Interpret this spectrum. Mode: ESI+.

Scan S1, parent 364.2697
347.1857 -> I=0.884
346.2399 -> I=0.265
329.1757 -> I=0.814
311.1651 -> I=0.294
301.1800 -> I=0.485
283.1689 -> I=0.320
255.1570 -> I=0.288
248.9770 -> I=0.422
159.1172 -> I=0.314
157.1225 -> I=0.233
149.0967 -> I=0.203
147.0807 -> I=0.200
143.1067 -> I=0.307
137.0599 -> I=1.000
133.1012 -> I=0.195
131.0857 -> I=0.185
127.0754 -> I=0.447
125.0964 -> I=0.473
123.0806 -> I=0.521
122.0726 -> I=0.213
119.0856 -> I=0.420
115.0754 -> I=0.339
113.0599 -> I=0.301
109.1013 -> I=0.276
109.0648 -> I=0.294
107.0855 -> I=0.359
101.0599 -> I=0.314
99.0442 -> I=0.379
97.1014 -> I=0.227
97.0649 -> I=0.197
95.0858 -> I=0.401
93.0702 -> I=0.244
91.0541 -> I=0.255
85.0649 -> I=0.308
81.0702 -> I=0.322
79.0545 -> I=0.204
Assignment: Ion formula probably C18H38NO6+. Another ion of the same compound would help confirm this. Confidence 0.64. Observed at 9.0 min.
Fragment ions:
79.0545: C6H7+
81.0702: C6H9+
85.0649: C5H9O+
91.0541: C7H7+
93.0702: C7H9+
95.0858: C7H11+
97.0649: C6H9O+
97.1014: C7H13+
99.0442: C5H7O2+
101.0599: C5H9O2+
107.0855: C8H11+
109.0648: C7H9O+
109.1013: C8H13+
113.0599: C6H9O2+
115.0754: C6H11O2+
119.0856: C9H11+
122.0726: C8H10O+•
123.0806: C8H11O+
125.0964: C8H13O+
127.0754: C7H11O2+
131.0857: C10H11+
133.1012: C10H13+
137.0599: C8H9O2+
143.1067: C8H15O2+
147.0807: C10H11O+
149.0967: C10H13O+
157.1225: C9H17O2+
159.1172: C12H15+

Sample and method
Source given for the study: environmental samples
Mass spectrometer: Q Exactive
Study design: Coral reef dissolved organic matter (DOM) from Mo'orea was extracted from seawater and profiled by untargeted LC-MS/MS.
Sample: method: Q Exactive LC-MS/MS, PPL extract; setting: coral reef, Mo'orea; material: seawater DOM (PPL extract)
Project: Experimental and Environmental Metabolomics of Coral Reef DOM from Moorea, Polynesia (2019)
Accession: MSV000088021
